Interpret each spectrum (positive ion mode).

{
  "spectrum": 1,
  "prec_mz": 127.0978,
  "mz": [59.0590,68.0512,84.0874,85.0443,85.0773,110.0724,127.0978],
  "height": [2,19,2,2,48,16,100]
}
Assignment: Best ion formula, uncertain: C5H11N4+. The call may need more than this one scan. It comes off at 5 s.

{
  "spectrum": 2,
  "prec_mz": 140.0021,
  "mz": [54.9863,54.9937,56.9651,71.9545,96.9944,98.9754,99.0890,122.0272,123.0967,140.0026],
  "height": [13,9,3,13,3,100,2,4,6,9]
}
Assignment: Likely inorganic or metal-containing ion. It comes off at 5 s.

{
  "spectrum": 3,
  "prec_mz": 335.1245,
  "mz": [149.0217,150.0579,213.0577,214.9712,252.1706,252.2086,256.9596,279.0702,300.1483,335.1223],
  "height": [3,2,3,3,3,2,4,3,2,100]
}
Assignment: The ion is C19H20NaO4+. This ion alone may not settle the call. It comes off at 6 s.

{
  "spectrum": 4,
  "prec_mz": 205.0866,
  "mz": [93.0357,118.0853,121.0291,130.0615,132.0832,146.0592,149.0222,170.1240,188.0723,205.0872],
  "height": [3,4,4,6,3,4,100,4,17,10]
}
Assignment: Tentatively Monobutyl phthalate, CCCCOC(=O)c1ccccc1C(=O)O or a related isomer (C12H14O4, [M+H-H2O]+). Class: Benzene and substituted derivatives. It comes off at 8 s.
Peaks:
205.0872 precursor
149.0222 C8H5O3+ loss of C4H8
121.0291 C7H5O2+ loss of C5H8O
Candidates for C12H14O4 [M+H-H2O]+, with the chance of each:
35% Monobutyl phthalate, CCCCOC(=O)c1ccccc1C(=O)O
65% not listed

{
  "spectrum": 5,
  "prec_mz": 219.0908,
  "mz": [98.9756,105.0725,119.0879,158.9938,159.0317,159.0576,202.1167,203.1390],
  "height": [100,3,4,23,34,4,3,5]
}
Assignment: Likely metal adduct ion. It comes off at 8 s.

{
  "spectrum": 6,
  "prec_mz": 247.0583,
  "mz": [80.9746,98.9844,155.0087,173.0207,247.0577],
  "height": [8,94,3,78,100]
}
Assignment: Likely glycero-3-phospho-(1'-glycerol), O=P(O)(OCC(O)CO)OCC(O)CO (C6H15O8P, [M+H]+). It comes off at 21 s.
Peaks:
247.0577 precursor
173.0207 C3H10O6P+ loss of C3H6O2
98.9844 H4O4P+ loss of C6H12O4
80.9746 H2O3P+ loss of C6H14O5
Candidates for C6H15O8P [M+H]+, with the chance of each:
72% glycero-3-phospho-(1'-glycerol), O=P(O)(OCC(O)CO)OCC(O)CO
4% O=P(O)(OCC(O)CO)OC(CO)CO
24% not listed

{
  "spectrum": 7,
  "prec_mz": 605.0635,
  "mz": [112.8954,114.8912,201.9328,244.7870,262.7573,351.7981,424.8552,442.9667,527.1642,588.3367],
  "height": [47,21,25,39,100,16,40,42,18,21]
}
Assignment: Likely inorganic or metal-containing ion. A better scan would help confirm this. It comes off at 22 s.

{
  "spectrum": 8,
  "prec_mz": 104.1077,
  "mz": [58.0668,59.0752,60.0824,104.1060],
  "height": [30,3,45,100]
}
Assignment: The ion is C5H14NO+. A better scan would help confirm this. It comes off at 23 s.

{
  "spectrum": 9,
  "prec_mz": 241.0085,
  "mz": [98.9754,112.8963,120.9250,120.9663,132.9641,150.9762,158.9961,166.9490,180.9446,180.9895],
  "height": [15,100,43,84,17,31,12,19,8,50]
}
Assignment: Likely inorganic or metal-containing ion. It comes off at 24 s.

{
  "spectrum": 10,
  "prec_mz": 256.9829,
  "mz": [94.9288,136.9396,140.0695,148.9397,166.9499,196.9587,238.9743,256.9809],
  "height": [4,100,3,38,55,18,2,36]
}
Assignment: Likely inorganic or metal-containing ion. It comes off at 24 s.

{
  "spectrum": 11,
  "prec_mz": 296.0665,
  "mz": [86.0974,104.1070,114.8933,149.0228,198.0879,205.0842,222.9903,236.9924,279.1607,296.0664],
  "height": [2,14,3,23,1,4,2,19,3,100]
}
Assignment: Best ion formula, uncertain: C8H20KNO6P+. It comes off at 25 s.

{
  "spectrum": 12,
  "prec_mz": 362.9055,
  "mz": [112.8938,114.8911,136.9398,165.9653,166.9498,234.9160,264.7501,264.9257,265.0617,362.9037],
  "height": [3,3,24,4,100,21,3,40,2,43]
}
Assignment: Likely inorganic or metal-containing ion. It comes off at 25 s.

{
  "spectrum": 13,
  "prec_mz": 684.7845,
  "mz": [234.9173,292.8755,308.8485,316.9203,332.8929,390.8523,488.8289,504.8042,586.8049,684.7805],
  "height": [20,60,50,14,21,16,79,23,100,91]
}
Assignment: Likely inorganic or metal-containing ion. It comes off at 25 s.

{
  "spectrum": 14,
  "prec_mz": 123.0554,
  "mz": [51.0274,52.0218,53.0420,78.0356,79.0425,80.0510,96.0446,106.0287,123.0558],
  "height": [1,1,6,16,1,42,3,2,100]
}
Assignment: Best ion formula, uncertain: C6H7N2O+. A better scan would help confirm this. It comes off at 26 s.

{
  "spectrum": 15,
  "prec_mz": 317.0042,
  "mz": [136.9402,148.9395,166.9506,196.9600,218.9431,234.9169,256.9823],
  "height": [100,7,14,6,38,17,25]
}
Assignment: Likely inorganic or metal-containing ion. It comes off at 26 s.

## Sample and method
Sample origin: Mus musculus
Method: QTOF positive mode
Medium: high fat diet for 10 weeks
Genotype: wild type
Material: liver
Project: Metabolomics Workbench ST000683 - GNPS - Untargeted Lipidomics for hepatic lipid profile wild type versus knockout
